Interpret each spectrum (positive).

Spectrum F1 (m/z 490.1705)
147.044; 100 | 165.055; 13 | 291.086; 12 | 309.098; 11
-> [M+NH4]+ of C24H24O10; a weak lead is O=C(C=Cc1ccc(O)cc1)OC1OC(CO)C(OC(=O)C=Cc2ccc(O)cc2)C(O)C1O or something close to it. Class: Cinnamic acids and derivatives. (p = 0.50). RT 5.3 min.
Ranked candidates for C24H24O10 [M+NH4]+: O=C(C=Cc1ccc(O)cc1)OCC1OC(OC(=O)C=Cc2ccc(O)cc2)C(O)C(O)C1O, p=0.13 | O=C(C=Cc1ccc(O)cc1)OC1OC(CO)C(OC(=O)C=Cc2ccc(O)cc2)C(O)C1O, p=0.07 | none of these, p=0.80
Assigned peaks: 147.044 C9H7O2+ | 165.055 C9H9O3+ | 291.086 C15H15O6+ | 309.098 C15H17O7+

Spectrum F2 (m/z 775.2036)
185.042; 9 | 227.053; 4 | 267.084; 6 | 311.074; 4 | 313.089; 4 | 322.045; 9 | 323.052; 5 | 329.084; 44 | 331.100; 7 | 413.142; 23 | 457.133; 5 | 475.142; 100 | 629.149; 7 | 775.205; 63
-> [M+Na]+ of C34H40O19; a weak lead is Oxytroflavoside A, COc1cc(O)c2c(=O)c(OC3OC(COC(=O)CC(C)(O)CC(=O)O)C(O)C(O)C3OC3OC(C)C(O)C(O)C3O)c(-c3ccc(O)cc3)oc2c1 or something close to it. Class: Flavonoids. (p = 0.52). RT 5.3 min.
Ranked candidates for C34H40O19 [M+Na]+: COc1cc(O)c2c(=O)c(OC3OC(COC(=O)CC(C)(O)CC(=O)O)C(OC4OC(C)C(O)C(O)C4O)C(O)C3O)c(-c3ccc(O)cc3)oc2c1, p=0.15 | Oxytroflavoside A, COc1cc(O)c2c(=O)c(OC3OC(COC(=O)CC(C)(O)CC(=O)O)C(O)C(O)C3OC3OC(C)C(O)C(O)C3O)c(-c3ccc(O)cc3)oc2c1, p=0.11 | none of these, p=0.74
Assigned peaks: 185.042 C6H10NaO5+ | 227.053 C8H12NaO6+ | 267.084 C11H16NaO6+ | 311.074 C12H16NaO8+ | 323.052 C16H12NaO6+ | 329.084 C12H18NaO9+ | 331.100 C12H20NaO9+ | 413.142 C17H26NaO10+ | 457.133 C18H26NaO12+ | 475.142 C18H28NaO13+ | 629.149 C28H30NaO15+ | 775.205 precursor

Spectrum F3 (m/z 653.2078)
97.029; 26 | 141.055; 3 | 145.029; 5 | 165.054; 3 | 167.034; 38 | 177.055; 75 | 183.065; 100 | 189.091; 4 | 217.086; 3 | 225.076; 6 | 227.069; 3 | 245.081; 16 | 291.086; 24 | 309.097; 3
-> [M+H]+ of C30H36O16; a weak lead is COc1cc(C=CC(=O)OCC2(O)COC(OC3C(Oc4cc(O)c(C(C)=O)c(OC)c4)OC(CO)C(O)C3O)C2O)ccc1O or something close to it. Class: Organooxygen compounds. (p = 0.51). RT 5.4 min.
Ranked candidates for C30H36O16 [M+H]+: COc1cc(C=CC(=O)OCC2(O)COC(OC3C(Oc4cc(O)c(C(C)=O)c(OC)c4)OC(CO)C(O)C3O)C2O)ccc1O, p=0.22 | COc1cc(C=CC(=O)OCC2(O)COC(OCC3OC(Oc4cc(O)c(C(C)=O)c(OC)c4)C(O)C(O)C3O)C2O)ccc1O (in silico), p=0.09 | none of these, p=0.69
Assigned peaks: 97.029 C5H5O2+ | 145.029 C9H5O2+ | 167.034 C8H7O4+ | 177.055 C10H9O3+ | 183.065 C9H11O4+ | 189.091 C12H13O2+ | 225.076 C11H13O5+ | 245.081 C14H13O4+ | 291.086 C15H15O6+

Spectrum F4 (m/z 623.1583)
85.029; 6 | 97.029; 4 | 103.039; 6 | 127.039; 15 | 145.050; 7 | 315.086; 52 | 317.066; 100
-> [M+H]+ of C28H30O16; a weak lead is COc1cc(-c2oc3cc(O)cc(O)c3c(=O)c2OC2OC(COC(=O)CC(C)(O)CC(=O)O)C(O)C(O)C2O)ccc1O or something close to it. (p = 0.52). RT 5.4 min.
Assigned peaks: 85.029 C4H5O2+ | 103.039 C4H7O3+ | 127.039 C6H7O3+ | 145.050 C6H9O4+ | 315.086 C17H15O6+ | 317.066 C16H13O7+

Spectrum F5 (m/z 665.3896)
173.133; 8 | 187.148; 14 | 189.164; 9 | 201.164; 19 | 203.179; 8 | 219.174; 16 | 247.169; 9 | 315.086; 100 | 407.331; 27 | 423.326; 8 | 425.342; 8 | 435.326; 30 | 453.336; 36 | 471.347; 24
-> [M+H]+ of C36H56O11; a weak lead is CC1(C)CCC2(C(=O)O)CCC3(C)C(=CCC4C5(C)CC(O)C(OC6OC(C(=O)O)C(O)C(O)C6O)C(C)(CO)C5CCC43C)C2C1 or something close to it. (p = 0.52). RT 5.5 min.
Assigned peaks: 173.133 C13H17+ | 187.148 C14H19+ | 189.164 C14H21+ | 201.164 C15H21+ | 203.179 C15H23+ | 219.174 C15H23O+ | 247.169 C16H23O2+ | 315.086 C17H15O6+ | 407.331 C29H43O+ | 423.326 C29H43O2+ | 425.342 C29H45O2+ | 435.326 C30H43O2+ | 453.336 C30H45O3+ | 471.347 C30H47O4+

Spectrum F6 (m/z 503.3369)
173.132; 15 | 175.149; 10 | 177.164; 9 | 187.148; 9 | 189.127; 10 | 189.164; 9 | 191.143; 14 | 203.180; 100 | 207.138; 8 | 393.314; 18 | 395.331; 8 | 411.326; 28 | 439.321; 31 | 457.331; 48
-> [M+H]+ of C30H46O6; probably Medicagenic acid, CC1(C)CCC2(C(=O)O)CCC3(C)C(=CCC4C5(C)CC(O)C(O)C(C)(C(=O)O)C5CCC43C)C2C1 or a near isomer. (p = 0.82). RT 5.6 min.
Ranked candidates for C30H46O6 [M+H]+: Medicagenic acid, CC1(C)CCC2(C(=O)O)CCC3(C)C(=CCC4C5(C)CC(O)C(O)C(C)(C(=O)O)C5CCC43C)C2C1, p=0.48 | none of these, p=0.52
Assigned peaks: 173.132 C13H17+ | 175.149 C13H19+ | 177.164 C13H21+ | 187.148 C14H19+ | 189.127 C13H17O+ | 189.164 C14H21+ | 191.143 C13H19O+ | 203.180 C15H23+ | 207.138 C13H19O2+ | 393.314 C28H41O+ | 395.331 C28H43O+ | 411.326 C28H43O2+ loss of C2H4O4 | 439.321 C29H43O3+ loss of CH2O2 + H2O | 457.331 C29H45O4+ loss of CH2O2

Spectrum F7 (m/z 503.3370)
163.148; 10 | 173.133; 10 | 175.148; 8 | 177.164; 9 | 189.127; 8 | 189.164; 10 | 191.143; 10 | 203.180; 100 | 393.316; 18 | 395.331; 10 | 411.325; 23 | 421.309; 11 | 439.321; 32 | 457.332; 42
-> [M+H]+ of C30H46O6; probably Medicagenic acid, CC1(C)CCC2(C(=O)O)CCC3(C)C(=CCC4C5(C)CC(O)C(O)C(C)(C(=O)O)C5CCC43C)C2C1 or a near isomer. (p = 0.82). RT 5.6 min.
Ranked candidates for C30H46O6 [M+H]+: Medicagenic acid, CC1(C)CCC2(C(=O)O)CCC3(C)C(=CCC4C5(C)CC(O)C(O)C(C)(C(=O)O)C5CCC43C)C2C1, p=0.48 | none of these, p=0.52
Assigned peaks: 163.148 C12H19+ | 173.133 C13H17+ | 175.148 C13H19+ | 177.164 C13H21+ | 189.127 C13H17O+ | 189.164 C14H21+ | 191.143 C13H19O+ | 203.180 C15H23+ | 393.316 C28H41O+ | 395.331 C28H43O+ | 439.321 C29H43O3+ loss of CH2O2 + H2O | 457.332 C29H45O4+ loss of CH2O2

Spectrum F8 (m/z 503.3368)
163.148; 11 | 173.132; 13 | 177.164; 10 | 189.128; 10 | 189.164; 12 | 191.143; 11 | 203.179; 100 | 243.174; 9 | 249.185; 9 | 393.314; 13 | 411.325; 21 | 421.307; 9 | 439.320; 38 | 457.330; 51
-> [M+H]+ of C30H46O6; probably Medicagenic acid, CC1(C)CCC2(C(=O)O)CCC3(C)C(=CCC4C5(C)CC(O)C(O)C(C)(C(=O)O)C5CCC43C)C2C1 or a near isomer. (p = 0.82). RT 5.6 min.
Ranked candidates for C30H46O6 [M+H]+: Medicagenic acid, CC1(C)CCC2(C(=O)O)CCC3(C)C(=CCC4C5(C)CC(O)C(O)C(C)(C(=O)O)C5CCC43C)C2C1, p=0.48 | none of these, p=0.52
Assigned peaks: 163.148 C12H19+ | 173.132 C13H17+ | 177.164 C13H21+ | 189.128 C13H17O+ | 189.164 C14H21+ | 191.143 C13H19O+ | 203.179 C15H23+ | 243.174 C17H23O+ | 249.185 C16H25O2+ | 411.325 C28H43O2+ loss of C2H4O4 | 439.320 C29H43O3+ loss of CH2O2 + H2O

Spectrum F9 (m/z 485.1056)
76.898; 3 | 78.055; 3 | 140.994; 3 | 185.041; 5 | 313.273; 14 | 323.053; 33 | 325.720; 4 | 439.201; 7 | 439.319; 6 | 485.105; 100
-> C22H22NaO11+; most likely C22H22O11 as [M+Na]+. No structure assigned. (p = 0.84). RT 5.7 min.
Ranked candidates for C22H22O11 [M+Na]+: Tectoridin, COc1c(OC2OC(CO)C(O)C(O)C2O)cc2occ(-c3ccc(O)cc3)c(=O)c2c1O, p=0.35 | Homoplantaginin, COc1c(OC2OC(CO)C(O)C(O)C2O)cc2oc(-c3ccc(O)cc3)cc(=O)c2c1O, p=0.05 | COc1c(OC2OC(CO)C(O)C(O)C2O)cc2occ(-c3cccc(O)c3)c(=O)c2c1O, p=0.04 | none of these, p=0.56
Assigned peaks: 185.041 C6H10NaO5+ | 323.053 C16H12NaO6+ | 485.105 precursor

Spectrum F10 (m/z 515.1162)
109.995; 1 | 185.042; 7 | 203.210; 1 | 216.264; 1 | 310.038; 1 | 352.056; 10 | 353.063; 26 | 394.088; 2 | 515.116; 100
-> [M+Na]+ of C23H24O12; a weak lead is Flavoyadorinin A, COc1cc(O)c2c(=O)c(OC3OC(CO)C(O)C(O)C3O)c(-c3ccc(O)c(OC)c3)oc2c1 or something close to it. Class: Flavonoids. (p = 0.51). RT 5.7 min.
Assigned peaks: 185.042 C6H10NaO5+ | 352.056 C17H13NaO7+• | 353.063 C17H14NaO7+ | 515.116 precursor

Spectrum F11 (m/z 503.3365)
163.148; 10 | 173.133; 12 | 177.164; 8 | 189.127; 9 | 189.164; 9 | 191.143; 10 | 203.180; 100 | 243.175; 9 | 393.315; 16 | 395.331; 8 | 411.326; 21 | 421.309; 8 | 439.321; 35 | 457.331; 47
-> [M+H]+ of C30H46O6; probably Medicagenic acid, CC1(C)CCC2(C(=O)O)CCC3(C)C(=CCC4C5(C)CC(O)C(O)C(C)(C(=O)O)C5CCC43C)C2C1 or a near isomer. (p = 0.82). RT 5.7 min.
Ranked candidates for C30H46O6 [M+H]+: Medicagenic acid, CC1(C)CCC2(C(=O)O)CCC3(C)C(=CCC4C5(C)CC(O)C(O)C(C)(C(=O)O)C5CCC43C)C2C1, p=0.48 | none of these, p=0.52
Assigned peaks: 163.148 C12H19+ | 173.133 C13H17+ | 177.164 C13H21+ | 189.127 C13H17O+ | 189.164 C14H21+ | 191.143 C13H19O+ | 203.180 C15H23+ | 243.175 C17H23O+ | 393.315 C28H41O+ | 395.331 C28H43O+ | 411.326 C28H43O2+ loss of C2H4O4 | 421.309 C29H41O2+ loss of CH6O4 | 439.321 C29H43O3+ loss of CH2O2 + H2O | 457.331 C29H45O4+ loss of CH2O2

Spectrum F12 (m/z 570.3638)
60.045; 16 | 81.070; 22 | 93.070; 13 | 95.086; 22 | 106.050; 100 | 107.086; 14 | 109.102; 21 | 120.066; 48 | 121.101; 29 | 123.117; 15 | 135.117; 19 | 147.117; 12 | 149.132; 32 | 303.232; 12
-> Tentative formulas, best first: C30H52NO9+ (88% of fragment height). If C30H52NO9+: peaks explained: 303.232 C20H31O2+, 149.132 C11H17+, 147.117 C11H15+, 135.117 C10H15+, 123.117 C9H15+, 121.101 C9H13+, 120.066 C4H10NO3+, 109.102 C8H13+, 107.086 C8H11+, 106.050 C3H8NO3+, 95.086 C7H11+, 93.070 C7H9+, 81.070 C6H9+, 60.045 C2H6NO+. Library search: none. RT 5.8 min.

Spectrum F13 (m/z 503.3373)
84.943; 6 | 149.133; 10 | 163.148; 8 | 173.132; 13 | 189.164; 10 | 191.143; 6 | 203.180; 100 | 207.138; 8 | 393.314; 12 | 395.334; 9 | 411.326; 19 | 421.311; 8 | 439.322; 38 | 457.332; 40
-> [M+H]+ of C30H46O6; probably Medicagenic acid, CC1(C)CCC2(C(=O)O)CCC3(C)C(=CCC4C5(C)CC(O)C(O)C(C)(C(=O)O)C5CCC43C)C2C1 or a near isomer. (p = 0.79). RT 5.8 min.
Ranked candidates for C30H46O6 [M+H]+: Medicagenic acid, CC1(C)CCC2(C(=O)O)CCC3(C)C(=CCC4C5(C)CC(O)C(O)C(C)(C(=O)O)C5CCC43C)C2C1, p=0.46 | none of these, p=0.54
Assigned peaks: 149.133 C11H17+ | 163.148 C12H19+ | 173.132 C13H17+ | 189.164 C14H21+ | 191.143 C13H19O+ | 203.180 C15H23+ | 207.138 C13H19O2+ | 411.326 C28H43O2+ loss of C2H4O4 | 421.311 C29H41O2+ loss of CH6O4 | 439.322 C29H43O3+ loss of CH2O2 + H2O | 457.332 C29H45O4+ loss of CH2O2

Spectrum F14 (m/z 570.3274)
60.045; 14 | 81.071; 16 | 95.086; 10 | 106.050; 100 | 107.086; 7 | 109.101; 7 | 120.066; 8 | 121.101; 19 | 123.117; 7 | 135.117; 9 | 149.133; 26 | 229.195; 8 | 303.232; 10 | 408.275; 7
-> C29H48NO10+; most likely C29H47NO10 as [M+H]+. No structure assigned. (p = 0.86). RT 5.8 min.
Assigned peaks: 60.045 C2H6NO+ | 81.071 C6H9+ | 95.086 C7H11+ | 106.050 C3H8NO3+ | 107.086 C8H11+ | 109.101 C8H13+ | 120.066 C4H10NO3+ | 121.101 C9H13+ | 123.117 C9H15+ | 135.117 C10H15+ | 149.133 C11H17+ | 229.195 C17H25+ | 303.232 C20H31O2+ | 408.275 C23H38NO5+

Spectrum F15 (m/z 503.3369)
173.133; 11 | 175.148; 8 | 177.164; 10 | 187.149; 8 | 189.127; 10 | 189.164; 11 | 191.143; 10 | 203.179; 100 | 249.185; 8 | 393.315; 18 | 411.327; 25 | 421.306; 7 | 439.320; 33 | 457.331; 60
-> [M+H]+ of C30H46O6; probably Medicagenic acid, CC1(C)CCC2(C(=O)O)CCC3(C)C(=CCC4C5(C)CC(O)C(O)C(C)(C(=O)O)C5CCC43C)C2C1 or a near isomer. (p = 0.81). RT 5.8 min.
Ranked candidates for C30H46O6 [M+H]+: Medicagenic acid, CC1(C)CCC2(C(=O)O)CCC3(C)C(=CCC4C5(C)CC(O)C(O)C(C)(C(=O)O)C5CCC43C)C2C1, p=0.47 | none of these, p=0.53
Assigned peaks: 173.133 C13H17+ | 175.148 C13H19+ | 177.164 C13H21+ | 187.149 C14H19+ | 189.127 C13H17O+ | 189.164 C14H21+ | 191.143 C13H19O+ | 203.179 C15H23+ | 249.185 C16H25O2+ | 393.315 C28H41O+ | 411.327 C28H43O2+ loss of C2H4O4 | 439.320 C29H43O3+ loss of CH2O2 + H2O | 457.331 C29H45O4+ loss of CH2O2

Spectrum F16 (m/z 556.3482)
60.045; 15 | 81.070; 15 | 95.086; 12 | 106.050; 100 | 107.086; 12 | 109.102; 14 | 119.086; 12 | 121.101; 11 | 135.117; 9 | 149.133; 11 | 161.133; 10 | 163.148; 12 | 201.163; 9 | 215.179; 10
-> C29H50NO9+; most likely C29H49NO9 as [M+H]+. No structure assigned. (p = 0.90). RT 5.8 min.
Assigned peaks: 60.045 C2H6NO+ | 81.070 C6H9+ | 95.086 C7H11+ | 106.050 C3H8NO3+ | 107.086 C8H11+ | 109.102 C8H13+ | 119.086 C9H11+ | 121.101 C9H13+ | 135.117 C10H15+ | 149.133 C11H17+ | 161.133 C12H17+ | 163.148 C12H19+ | 201.163 C15H21+ | 215.179 C16H23+

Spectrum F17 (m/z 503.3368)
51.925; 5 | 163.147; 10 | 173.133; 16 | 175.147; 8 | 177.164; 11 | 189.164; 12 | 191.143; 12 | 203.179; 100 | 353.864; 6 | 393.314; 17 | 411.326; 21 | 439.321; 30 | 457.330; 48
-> [M+H]+ of C30H46O6; probably Medicagenic acid, CC1(C)CCC2(C(=O)O)CCC3(C)C(=CCC4C5(C)CC(O)C(O)C(C)(C(=O)O)C5CCC43C)C2C1 or a near isomer. (p = 0.79). RT 5.8 min.
Ranked candidates for C30H46O6 [M+H]+: Medicagenic acid, CC1(C)CCC2(C(=O)O)CCC3(C)C(=CCC4C5(C)CC(O)C(O)C(C)(C(=O)O)C5CCC43C)C2C1, p=0.46 | none of these, p=0.54
Assigned peaks: 173.133 C13H17+ | 177.164 C13H21+ | 189.164 C14H21+ | 191.143 C13H19O+ | 203.179 C15H23+ | 411.326 C28H43O2+ loss of C2H4O4 | 439.321 C29H43O3+ loss of CH2O2 + H2O

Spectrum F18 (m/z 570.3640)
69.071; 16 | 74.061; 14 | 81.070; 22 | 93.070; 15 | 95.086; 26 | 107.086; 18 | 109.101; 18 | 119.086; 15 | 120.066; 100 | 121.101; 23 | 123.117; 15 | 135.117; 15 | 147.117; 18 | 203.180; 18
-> Tentative formulas, best first: C30H52NO9+ (91% of fragment height). If C30H52NO9+: assigned ions: 203.180 C15H23+, 147.117 C11H15+, 135.117 C10H15+, 123.117 C9H15+, 121.101 C9H13+, 120.066 C4H10NO3+, 119.086 C9H11+, 109.101 C8H13+, 107.086 C8H11+, 95.086 C7H11+, 93.070 C7H9+, 81.070 C6H9+, 74.061 C3H8NO+, 69.071 C5H9+. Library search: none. RT 5.9 min.

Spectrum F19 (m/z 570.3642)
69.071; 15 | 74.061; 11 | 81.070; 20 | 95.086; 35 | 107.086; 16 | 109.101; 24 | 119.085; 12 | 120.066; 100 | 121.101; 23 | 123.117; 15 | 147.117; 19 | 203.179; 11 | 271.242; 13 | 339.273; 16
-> Tentative formulas, best first: C30H52NO9+ (87% of fragment height). If C30H52NO9+: fragment formulas: 271.242 C20H31+, 203.179 C15H23+, 147.117 C11H15+, 123.117 C9H15+, 121.101 C9H13+, 120.066 C4H10NO3+, 119.085 C9H11+, 109.101 C8H13+, 107.086 C8H11+, 95.086 C7H11+, 81.070 C6H9+, 74.061 C3H8NO+, 69.071 C5H9+. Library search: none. RT 5.9 min.

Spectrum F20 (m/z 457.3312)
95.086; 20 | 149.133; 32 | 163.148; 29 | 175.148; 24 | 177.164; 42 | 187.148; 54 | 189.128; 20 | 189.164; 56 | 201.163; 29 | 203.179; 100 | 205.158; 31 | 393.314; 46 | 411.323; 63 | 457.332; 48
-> C29H45O4+; most likely C29H44O4 as [M+H]+. No structure assigned. Class: Prenol lipids. (p = 0.74). RT 6.0 min.
Assigned peaks: 95.086 C7H11+ | 149.133 C11H17+ | 163.148 C12H19+ | 175.148 C13H19+ | 177.164 C13H21+ | 187.148 C14H19+ | 189.128 C13H17O+ | 189.164 C14H21+ | 203.179 C15H23+ | 457.332 precursor

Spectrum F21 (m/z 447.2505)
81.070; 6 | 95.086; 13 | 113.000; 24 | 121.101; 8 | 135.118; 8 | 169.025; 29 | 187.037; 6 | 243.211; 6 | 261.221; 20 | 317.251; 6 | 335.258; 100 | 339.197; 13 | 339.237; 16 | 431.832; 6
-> C22H40O7P+; most likely C22H39O7P as [M+H]+. No structure assigned. (p = 0.90). RT 6.1 min.
Ranked candidates for C22H39O7P [M+H]+: CCC=CCC=CCC=CCCCCCCCC(=O)OCC(O)COP(=O)(O)OC (in silico), p=0.14 | CCC=CCC=CCC=CCCCCCCCC(=O)OC(CO)COP(=O)(O)OC (in silico), p=0.04 | none of these, p=0.82
Assigned peaks: 81.070 C6H9+ | 95.086 C7H11+ | 113.000 CH6O4P+ | 121.101 C9H13+ | 135.118 C10H15+ | 169.025 C4H10O5P+ | 187.037 C4H12O6P+ | 243.211 C18H27+ | 261.221 C18H29O+ | 335.258 C21H35O3+ | 339.197 C22H27O3+

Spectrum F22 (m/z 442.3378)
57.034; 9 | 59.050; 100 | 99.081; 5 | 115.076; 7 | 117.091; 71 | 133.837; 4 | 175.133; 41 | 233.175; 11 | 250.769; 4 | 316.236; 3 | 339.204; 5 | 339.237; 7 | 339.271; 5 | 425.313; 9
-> [M+NH4]+ of C21H44O8, probably PPG (7), CC(O)COC(C)COC(C)COC(C)COC(C)COC(C)COC(C)CO. Class: Organooxygen compounds. (p = 0.85). RT 6.2 min.
Ranked candidates for C21H44O8 [M+NH4]+: PPG (7), CC(O)COC(C)COC(C)COC(C)COC(C)COC(C)COC(C)CO, p=0.85 | CC(O)COCC(C)OCC(C)OCC(C)OCC(C)OCC(C)OCC(C)O, p=0.03 | none of these, p=0.12
Assigned peaks: 57.034 C3H5O+ | 59.050 C3H7O+ | 99.081 C6H11O+ | 115.076 C6H11O2+ | 117.091 C6H13O2+ | 175.133 C9H19O3+ | 233.175 C12H25O4+ | 339.237 C16H35O7+

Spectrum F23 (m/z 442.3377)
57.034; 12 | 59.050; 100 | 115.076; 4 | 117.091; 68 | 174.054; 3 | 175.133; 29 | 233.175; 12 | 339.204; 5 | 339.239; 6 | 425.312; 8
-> [M+NH4]+ of C21H44O8, probably PPG (7), CC(O)COC(C)COC(C)COC(C)COC(C)COC(C)COC(C)CO. (p = 0.86). RT 6.2 min.
Ranked candidates for C21H44O8 [M+NH4]+: PPG (7), CC(O)COC(C)COC(C)COC(C)COC(C)COC(C)COC(C)CO, p=0.86 | CC(O)COCC(C)OCC(C)OCC(C)OCC(C)OCC(C)OCC(C)O, p=0.03 | none of these, p=0.11
Assigned peaks: 57.034 C3H5O+ | 59.050 C3H7O+ | 115.076 C6H11O2+ | 117.091 C6H13O2+ | 175.133 C9H19O3+ | 233.175 C12H25O4+ | 339.239 C16H35O7+ | 425.312 C21H45O8+ loss of NH3

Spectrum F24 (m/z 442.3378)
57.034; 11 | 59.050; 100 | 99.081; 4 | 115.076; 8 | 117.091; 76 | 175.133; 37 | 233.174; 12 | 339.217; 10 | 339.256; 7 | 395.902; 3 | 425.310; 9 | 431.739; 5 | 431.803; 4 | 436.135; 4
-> [M+NH4]+ of C21H44O8, probably PPG (7), CC(O)COC(C)COC(C)COC(C)COC(C)COC(C)COC(C)CO. (p = 0.85). RT 6.2 min.
Ranked candidates for C21H44O8 [M+NH4]+: PPG (7), CC(O)COC(C)COC(C)COC(C)COC(C)COC(C)COC(C)CO, p=0.85 | CC(O)COCC(C)OCC(C)OCC(C)OCC(C)OCC(C)OCC(C)O, p=0.03 | none of these, p=0.12
Assigned peaks: 57.034 C3H5O+ | 59.050 C3H7O+ | 115.076 C6H11O2+ | 117.091 C6H13O2+ | 175.133 C9H19O3+ | 233.174 C12H25O4+ | 425.310 C21H45O8+ loss of NH3

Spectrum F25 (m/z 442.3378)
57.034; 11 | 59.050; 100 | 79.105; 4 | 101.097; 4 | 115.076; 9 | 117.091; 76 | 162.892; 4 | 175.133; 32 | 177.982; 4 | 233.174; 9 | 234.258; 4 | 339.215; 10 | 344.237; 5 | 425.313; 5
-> [M+NH4]+ of C21H44O8, probably PPG (7), CC(O)COC(C)COC(C)COC(C)COC(C)COC(C)COC(C)CO. (p = 0.85). RT 6.3 min.
Ranked candidates for C21H44O8 [M+NH4]+: PPG (7), CC(O)COC(C)COC(C)COC(C)COC(C)COC(C)COC(C)CO, p=0.85 | CC(O)COCC(C)OCC(C)OCC(C)OCC(C)OCC(C)OCC(C)O, p=0.03 | none of these, p=0.12
Assigned peaks: 57.034 C3H5O+ | 59.050 C3H7O+ | 115.076 C6H11O2+ | 117.091 C6H13O2+ | 175.133 C9H19O3+

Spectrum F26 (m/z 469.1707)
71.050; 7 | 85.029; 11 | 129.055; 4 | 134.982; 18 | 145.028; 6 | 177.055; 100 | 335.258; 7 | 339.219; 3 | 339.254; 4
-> [M+H-H2O]+ of C22H30O12; a weak lead is COc1cc(C=CC(=O)OC2OC(C)C(OC3OC(C)C(O)C(O)C3O)C(O)C2O)ccc1O or something close to it. (p = 0.50). RT 6.5 min.
Assigned peaks: 71.050 C4H7O+ | 85.029 C4H5O2+ | 145.028 C9H5O2+ | 177.055 C10H9O3+

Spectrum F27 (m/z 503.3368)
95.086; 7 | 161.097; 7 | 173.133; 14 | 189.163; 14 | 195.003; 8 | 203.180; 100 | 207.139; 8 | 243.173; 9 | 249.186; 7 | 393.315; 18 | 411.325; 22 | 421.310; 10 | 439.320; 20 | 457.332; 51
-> [M+H]+ of C30H46O6; probably Medicagenic acid, CC1(C)CCC2(C(=O)O)CCC3(C)C(=CCC4C5(C)CC(O)C(O)C(C)(C(=O)O)C5CCC43C)C2C1 or a near isomer. (p = 0.79). RT 6.6 min.
Ranked candidates for C30H46O6 [M+H]+: Medicagenic acid, CC1(C)CCC2(C(=O)O)CCC3(C)C(=CCC4C5(C)CC(O)C(O)C(C)(C(=O)O)C5CCC43C)C2C1, p=0.29 | none of these, p=0.71
Assigned peaks: 95.086 C7H11+ | 161.097 C11H13O+ | 173.133 C13H17+ | 189.163 C14H21+ | 203.180 C15H23+ | 207.139 C13H19O2+ | 249.186 C16H25O2+ | 393.315 C28H41O+ | 421.310 C29H41O2+ loss of CH6O4 | 439.320 C29H43O3+ loss of CH2O2 + H2O | 457.332 C29H45O4+ loss of CH2O2

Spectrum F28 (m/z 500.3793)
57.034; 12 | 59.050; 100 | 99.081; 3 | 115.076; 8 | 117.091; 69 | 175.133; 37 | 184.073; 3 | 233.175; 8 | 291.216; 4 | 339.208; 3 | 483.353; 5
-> [M+NH4]+ of C24H50O9, probably PPG (8), CC(O)COC(C)COC(C)COC(C)COC(C)COC(C)COC(C)COC(C)CO. Class: Organooxygen compounds. (p = 0.72). RT 6.6 min.
Ranked candidates for C24H50O9 [M+NH4]+: PPG (8), CC(O)COC(C)COC(C)COC(C)COC(C)COC(C)COC(C)COC(C)CO, p=0.72 | CC(O)COC(C)COC(C)COC(C)COCC(C)OCC(C)OCC(C)OCC(C)O, p=0.06 | none of these, p=0.22
Assigned peaks: 57.034 C3H5O+ | 59.050 C3H7O+ | 115.076 C6H11O2+ | 117.091 C6H13O2+ | 175.133 C9H19O3+ | 233.175 C12H25O4+ | 483.353 C24H51O9+ loss of NH3

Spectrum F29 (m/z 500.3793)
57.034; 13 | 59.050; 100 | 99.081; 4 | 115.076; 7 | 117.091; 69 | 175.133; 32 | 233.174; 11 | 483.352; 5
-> [M+NH4]+ of C24H50O9, probably PPG (8), CC(O)COC(C)COC(C)COC(C)COC(C)COC(C)COC(C)COC(C)CO. Class: Organooxygen compounds. (p = 0.72). RT 6.6 min.
Ranked candidates for C24H50O9 [M+NH4]+: PPG (8), CC(O)COC(C)COC(C)COC(C)COC(C)COC(C)COC(C)COC(C)CO, p=0.72 | CC(O)COC(C)COC(C)COC(C)COCC(C)OCC(C)OCC(C)OCC(C)O, p=0.06 | none of these, p=0.22
Assigned peaks: 57.034 C3H5O+ | 59.050 C3H7O+ | 115.076 C6H11O2+ | 117.091 C6H13O2+ | 175.133 C9H19O3+ | 233.174 C12H25O4+ | 483.352 C24H51O9+ loss of NH3

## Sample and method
Source: Celosia argentea
Acquired on: Orbitrap Fusion
Preparation in this study: Methanolic extracts of plant tissue analysed on an Orbitrap Fusion mass spectrometer.
Run details: method: Orbitrap Fusion; extract: methanol; material: flower
Data set: Moroidin producing plant extracts
